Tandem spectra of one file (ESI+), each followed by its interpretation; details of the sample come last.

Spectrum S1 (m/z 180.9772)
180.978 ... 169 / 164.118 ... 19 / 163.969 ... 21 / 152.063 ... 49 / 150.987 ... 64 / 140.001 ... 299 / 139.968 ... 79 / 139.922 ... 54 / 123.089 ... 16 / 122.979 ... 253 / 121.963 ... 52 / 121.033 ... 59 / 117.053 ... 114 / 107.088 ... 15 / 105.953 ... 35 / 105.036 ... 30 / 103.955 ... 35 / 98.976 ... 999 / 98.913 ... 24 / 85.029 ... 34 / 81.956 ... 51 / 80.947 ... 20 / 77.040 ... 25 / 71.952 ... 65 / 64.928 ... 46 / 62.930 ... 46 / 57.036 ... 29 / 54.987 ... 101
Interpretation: Likely inorganic or metal-containing ion. It comes off at 11.5 min.

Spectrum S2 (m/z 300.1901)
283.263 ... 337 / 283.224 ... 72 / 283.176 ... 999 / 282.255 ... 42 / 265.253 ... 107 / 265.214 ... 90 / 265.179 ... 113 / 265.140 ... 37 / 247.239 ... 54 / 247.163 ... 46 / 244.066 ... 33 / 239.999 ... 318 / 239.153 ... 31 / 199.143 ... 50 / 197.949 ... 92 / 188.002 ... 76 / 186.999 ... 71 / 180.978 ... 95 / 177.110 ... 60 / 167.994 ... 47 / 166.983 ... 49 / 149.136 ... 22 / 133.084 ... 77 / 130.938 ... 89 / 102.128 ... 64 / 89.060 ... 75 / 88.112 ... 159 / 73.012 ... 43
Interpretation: Small ions: 102.128 C6H16N+, 89.060 C4H9O2+, 88.112 C5H14N+. No formula scored well. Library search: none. It comes off at 12.0 min.

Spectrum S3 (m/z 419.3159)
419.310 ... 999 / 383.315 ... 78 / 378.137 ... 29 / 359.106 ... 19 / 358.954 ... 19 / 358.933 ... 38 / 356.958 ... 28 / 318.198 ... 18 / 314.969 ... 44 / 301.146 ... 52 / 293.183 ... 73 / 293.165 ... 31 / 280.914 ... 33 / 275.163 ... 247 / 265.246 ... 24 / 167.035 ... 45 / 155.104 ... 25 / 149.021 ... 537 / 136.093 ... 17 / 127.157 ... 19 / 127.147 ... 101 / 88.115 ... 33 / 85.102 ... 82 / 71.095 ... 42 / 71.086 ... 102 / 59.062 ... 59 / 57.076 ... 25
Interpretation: Small ions: 127.147 C9H19+, 85.102 C6H13+, 71.086 C5H11+. No formula scored well. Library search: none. It comes off at 8.2 min.

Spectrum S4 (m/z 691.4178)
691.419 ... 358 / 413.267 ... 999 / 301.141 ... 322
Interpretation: Composition C40H60NaO8+; not identified further. A better scan would help confirm this. It comes off at 11.8 min.

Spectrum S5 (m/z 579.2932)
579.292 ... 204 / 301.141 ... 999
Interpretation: Tentative composition C32H44NaO8+. A better scan would help confirm this. It comes off at 8.4 min.

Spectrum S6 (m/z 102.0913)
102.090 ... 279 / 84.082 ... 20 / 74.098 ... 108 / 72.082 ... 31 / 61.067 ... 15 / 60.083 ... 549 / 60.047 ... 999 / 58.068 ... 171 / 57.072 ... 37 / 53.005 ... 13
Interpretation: Tentative composition C5H12NO+. It comes off at 11.8 min.

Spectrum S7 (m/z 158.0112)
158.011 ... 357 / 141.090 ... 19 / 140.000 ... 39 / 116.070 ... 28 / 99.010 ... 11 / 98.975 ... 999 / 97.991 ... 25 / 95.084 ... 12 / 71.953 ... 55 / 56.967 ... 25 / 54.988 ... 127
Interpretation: Likely inorganic or metal-containing ion. It comes off at 10.9 min.

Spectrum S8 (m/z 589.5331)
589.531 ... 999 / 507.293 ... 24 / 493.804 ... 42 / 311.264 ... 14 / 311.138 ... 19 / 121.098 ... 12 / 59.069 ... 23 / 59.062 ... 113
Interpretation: Tentative composition C37H69N2O3+. Another ion of the same compound would help confirm this. It comes off at 8.2 min.

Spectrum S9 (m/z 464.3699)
464.373 ... 999 (C28H50NO4+ precursor) / 447.429 ... 6 / 447.378 ... 6 / 447.356 ... 15 / 447.336 ... 6 / 447.174 ... 8 / 447.124 ... 8 / 447.108 ... 20 / 446.276 ... 6 / 431.094 ... 6 / 429.254 ... 13 / 429.074 ... 15 / 423.288 ... 7 / 417.320 ... 15 / 391.293 ... 10 / 385.995 ... 8 / 382.416 ... 22 / 377.212 ... 7 / 343.016 ... 17 / 341.015 ... 21 / 327.036 ... 10 / 279.158 ... 19 / 223.058 ... 12 / 149.045 ... 7 / 149.023 ... 19 / 102.128 ... 6 / 88.112 ... 15 / 74.098 ... 581 (C4H12N+)
Interpretation: Tentative composition C28H50NO4+. Class: Steroids and steroid derivatives. It comes off at 8.4 min.

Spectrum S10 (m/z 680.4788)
680.483 ... 339 (C42H67NO4P+ precursor) / 663.453 ... 999 (C42H64O4P+) / 607.393 ... 260 (C38H56O4P+) / 551.328 ... 179 (C34H48O4P+) / 495.265 ... 123 (C30H40O4P+) / 439.201 ... 22
Interpretation: [M+NH4]+ of C42H63O4P, probably Tris(2,4-di-tert-butylphenyl)phosphate, CC(C)(C)c1ccc(OP(=O)(Oc2ccc(C(C)(C)C)cc2C(C)(C)C)Oc2ccc(C(C)(C)C)cc2C(C)(C)C)c(C(C)(C)C)c1. Class: Organic phosphoric acids and derivatives. It comes off at 12.5 min.
Structure candidates for C42H63O4P [M+NH4]+, most likely first: 0.73 Tris(2,4-di-tert-butylphenyl)phosphate, CC(C)(C)c1ccc(OP(=O)(Oc2ccc(C(C)(C)C)cc2C(C)(C)C)Oc2ccc(C(C)(C)C)cc2C(C)(C)C)c(C(C)(C)C)c1; 0.04 tris(3,5-ditert-butylphenyl) phosphate, CC(C)(C)c1cc(OP(=O)(Oc2cc(C(C)(C)C)cc(C(C)(C)C)c2)Oc2cc(C(C)(C)C)cc(C(C)(C)C)c2)cc(C(C)(C)C)c1; 0.23 none of these

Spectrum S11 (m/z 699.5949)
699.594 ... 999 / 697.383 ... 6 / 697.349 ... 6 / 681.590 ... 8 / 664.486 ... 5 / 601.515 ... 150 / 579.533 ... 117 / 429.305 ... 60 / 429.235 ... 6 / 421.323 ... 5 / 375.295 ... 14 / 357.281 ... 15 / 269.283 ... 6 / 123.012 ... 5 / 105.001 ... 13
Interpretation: Likely inorganic or metal-containing ion. It comes off at 9.1 min.

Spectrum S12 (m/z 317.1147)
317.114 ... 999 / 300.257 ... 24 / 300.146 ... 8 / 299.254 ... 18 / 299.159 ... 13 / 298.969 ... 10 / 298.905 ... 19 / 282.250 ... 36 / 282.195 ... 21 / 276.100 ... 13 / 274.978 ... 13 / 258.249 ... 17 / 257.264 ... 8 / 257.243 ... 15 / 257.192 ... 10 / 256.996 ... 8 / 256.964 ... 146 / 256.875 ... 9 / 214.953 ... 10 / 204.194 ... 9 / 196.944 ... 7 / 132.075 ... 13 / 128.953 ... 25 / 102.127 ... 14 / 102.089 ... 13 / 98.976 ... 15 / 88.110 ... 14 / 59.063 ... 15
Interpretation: Small ions: 102.127 C6H16N+, 88.110 C5H14N+. No formula scored well. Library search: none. It comes off at 8.3 min.

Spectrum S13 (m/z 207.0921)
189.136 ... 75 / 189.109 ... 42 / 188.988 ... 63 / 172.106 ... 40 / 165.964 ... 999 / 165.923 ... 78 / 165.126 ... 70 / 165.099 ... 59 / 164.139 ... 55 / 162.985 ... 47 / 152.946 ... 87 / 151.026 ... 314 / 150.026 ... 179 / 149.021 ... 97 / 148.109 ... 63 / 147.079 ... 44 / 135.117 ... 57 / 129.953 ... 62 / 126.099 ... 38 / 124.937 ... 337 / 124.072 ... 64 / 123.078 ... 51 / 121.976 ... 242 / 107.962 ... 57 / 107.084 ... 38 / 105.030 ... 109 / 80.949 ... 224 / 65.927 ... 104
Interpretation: Reads as calcium adduct ion (CaC8H18NONa+). It comes off at 9.7 min.

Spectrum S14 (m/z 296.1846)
279.158 ... 221 (C16H23O4+) / 205.085 ... 192 / 149.023 ... 999 (C8H5O3+) / 121.028 ... 29
Interpretation: [M+NH4]+ of C16H22O4; probably Dibutyl phthalate, CCCCOC(=O)c1ccccc1C(=O)OCCCC or a near isomer. Class: Benzene and substituted derivatives. It comes off at 8.5 min.
Structure candidates for C16H22O4 [M+NH4]+, most likely first: 0.45 Dibutyl phthalate, CCCCOC(=O)c1ccccc1C(=O)OCCCC; 0.03 Diisobutyl phthalate, CC(C)COC(=O)c1ccccc1C(=O)OCC(C)C; 0.52 none of these

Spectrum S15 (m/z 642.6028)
642.603 ... 187 (C39H80NO5+ precursor) / 625.578 ... 35 / 607.565 ... 999 (C39H75O4+) / 341.305 ... 254 (C21H41O3+)
Interpretation: Tentative composition C39H80NO5+. It comes off at 8.8 min.

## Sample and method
Sample origin: Mus musculus
Material: tibialis anterior skeletal muscle
Method: positive mode
Genotype: wild type
Title: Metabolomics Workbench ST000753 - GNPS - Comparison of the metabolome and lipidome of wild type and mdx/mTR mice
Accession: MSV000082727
